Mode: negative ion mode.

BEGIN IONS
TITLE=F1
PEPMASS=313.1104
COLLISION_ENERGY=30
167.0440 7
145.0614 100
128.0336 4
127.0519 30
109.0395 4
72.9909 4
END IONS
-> Best ion formula, uncertain: C12H17N4O6-. Eluted at 372 s.
Fragment ions: 127.0519: C5H7N2O2- | 145.0614: C5H9N2O3-

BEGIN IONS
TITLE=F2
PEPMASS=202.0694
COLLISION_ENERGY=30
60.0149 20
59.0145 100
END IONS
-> C8H12NO5-; most likely C8H13NO5 as [M-H]-. No structure assigned. This scan alone may not settle the call. The spectrum may be mixed. Eluted at 373 s.
Fragment ions: 59.0145: C2H3O2-

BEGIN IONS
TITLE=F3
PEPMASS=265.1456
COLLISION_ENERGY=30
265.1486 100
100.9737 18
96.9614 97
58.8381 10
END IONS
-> C12H25O4S-; most likely C12H26O4S as [M-H]-. No structure assigned. Likely class: Organic sulfuric acids and derivatives. This scan alone may not settle the call. Eluted at 373 s.
Ranked candidates for C12H26O4S [M-H]-: 30% Dodecyl sulfate, CCCCCCCCCCCCOS(=O)(=O)O | 70% other
Fragment ions: 96.9614: HO4S- | 265.1486: precursor

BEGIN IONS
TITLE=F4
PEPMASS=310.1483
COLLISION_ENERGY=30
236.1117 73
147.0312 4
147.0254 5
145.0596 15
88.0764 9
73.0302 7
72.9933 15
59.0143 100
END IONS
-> Ranked ion formulas (unconfirmed): C12H24NO8- 0.68; C16H24NO3S- 0.25. Under C12H24NO8-: main product ions: 236.1117 C9H18NO6-, 147.0312 C5H7O5-, 88.0764 C4H10NO-, 73.0302 C3H5O2-, 72.9933 C2HO3-, 59.0143 C2H3O2-. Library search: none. Eluted at 373 s.

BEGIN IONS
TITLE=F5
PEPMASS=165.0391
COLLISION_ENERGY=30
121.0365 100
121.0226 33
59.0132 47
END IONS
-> Composition C5H9O6-; not identified further. This scan alone may not settle the call. Much of the strong signal is not assigned to this ion. Eluted at 373 s.

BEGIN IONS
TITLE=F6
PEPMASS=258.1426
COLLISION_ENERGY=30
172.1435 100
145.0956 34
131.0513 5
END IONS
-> C11H20N3O4-; most likely C11H21N3O4 as [M-H]-. No structure assigned. Likely class: Carboxylic acids and derivatives. Eluted at 373 s.
Ranked candidates for C11H21N3O4 [M-H]-: 10% CC(=O)NC(C)C(=O)NC(CCCCN)C(=O)O (in silico) | 90% other
Fragment ions: 131.0513: C9H7O- | 172.1435: C8H18N3O- (C3H2O3 lost)

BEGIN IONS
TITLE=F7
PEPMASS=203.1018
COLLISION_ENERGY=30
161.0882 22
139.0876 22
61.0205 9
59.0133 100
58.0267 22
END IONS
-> Best ion formula, uncertain: C8H15N2O4-. The spectrum may be mixed. Eluted at 374 s.
Ranked candidates for C8H16N2O4 [M-H]-: 25% N(6)-acetyl-N(6)-hydroxy-lysine, CC(=O)N(O)CCCCC(N)C(=O)O | 75% other
Fragment ions: 59.0133: C2H3O2- | 139.0876: C7H11N2O- (CH2O2 + H2O lost)

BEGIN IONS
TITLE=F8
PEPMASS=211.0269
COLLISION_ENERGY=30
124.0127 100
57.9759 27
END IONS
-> Composition C7H7N4O2S-; not identified further. This scan alone may not settle the call. Much of the strong signal is not assigned to this ion. Eluted at 374 s.

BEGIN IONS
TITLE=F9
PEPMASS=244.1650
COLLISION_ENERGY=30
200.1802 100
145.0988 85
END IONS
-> C11H22N3O3-; most likely C11H23N3O3 as [M-H]-. No structure assigned. Much of the strong signal is not assigned to this ion. Eluted at 374 s.

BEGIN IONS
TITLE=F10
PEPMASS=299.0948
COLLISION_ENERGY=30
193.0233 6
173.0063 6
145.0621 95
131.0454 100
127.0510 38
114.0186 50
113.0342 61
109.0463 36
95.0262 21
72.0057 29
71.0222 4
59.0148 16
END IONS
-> By mass alone: 114.0186 C4H4NO3-, 59.0148 C2H3O2-. No formula scored well. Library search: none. Eluted at 375 s.

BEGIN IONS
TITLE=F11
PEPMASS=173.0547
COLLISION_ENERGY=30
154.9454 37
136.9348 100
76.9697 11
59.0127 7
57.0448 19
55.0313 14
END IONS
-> Best ion formula, uncertain: C6H9N2O4-. Another ion of the same compound would help confirm this. Much of the strong signal is not assigned to this ion. Eluted at 375 s.

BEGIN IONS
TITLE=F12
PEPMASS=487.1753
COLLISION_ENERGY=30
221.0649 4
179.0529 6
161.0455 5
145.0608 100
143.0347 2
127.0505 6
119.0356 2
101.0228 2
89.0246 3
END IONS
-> Ranked ion formulas (unconfirmed): C21H31N2O9S- 0.20. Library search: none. Eluted at 376 s.

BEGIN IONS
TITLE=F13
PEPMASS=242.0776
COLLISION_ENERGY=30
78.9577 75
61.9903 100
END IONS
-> Composition C7H17NO6P-; not identified further. This scan alone may not settle the call. Much of the strong signal is not assigned to this ion. Eluted at 377 s.

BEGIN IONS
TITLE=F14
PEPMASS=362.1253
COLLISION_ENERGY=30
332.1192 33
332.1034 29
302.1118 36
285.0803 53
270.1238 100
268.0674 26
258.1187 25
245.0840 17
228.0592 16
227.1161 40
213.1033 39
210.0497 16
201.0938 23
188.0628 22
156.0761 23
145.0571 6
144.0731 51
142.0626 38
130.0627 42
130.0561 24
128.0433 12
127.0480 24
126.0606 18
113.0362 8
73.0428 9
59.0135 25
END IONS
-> Composition C11H25NO10P-; not identified further. Another ion of the same compound would help confirm this. Eluted at 378 s.

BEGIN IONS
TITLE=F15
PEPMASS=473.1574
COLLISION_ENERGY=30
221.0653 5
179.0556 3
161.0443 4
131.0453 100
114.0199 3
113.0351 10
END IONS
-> Ranked ion formulas (unconfirmed): C20H29N2O9S- 0.10. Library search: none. Eluted at 379 s.

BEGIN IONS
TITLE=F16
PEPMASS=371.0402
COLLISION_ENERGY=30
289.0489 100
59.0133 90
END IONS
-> Likely inorganic or metal-containing ion. This scan alone may not settle the call. The spectrum may be mixed. Eluted at 380 s.

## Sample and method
Instrument: ABI Sciex 6600 TripleTOF
Preparation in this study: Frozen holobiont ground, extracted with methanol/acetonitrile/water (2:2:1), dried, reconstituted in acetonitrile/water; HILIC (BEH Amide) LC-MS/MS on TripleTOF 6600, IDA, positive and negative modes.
Study design: Two symbiotic corals, the stony coral Galaxea fascicularis and the soft coral Clavularia inflata, were exposed to acute heat stress (33 °C for 72 h) or kept at 27 °C. Whole holobiont metabolomes were compared to identify lineage-specific thermal responses.
Method: HILIC, negative mode
Run type: pooled QC
Run details: material: Holobiont; sample source: holobiont
Dataset: Lineage-Specific Thermal Tolerance Mechanisms in Stony and Soft Corals: Insights from Photophysiology and Metabolomics
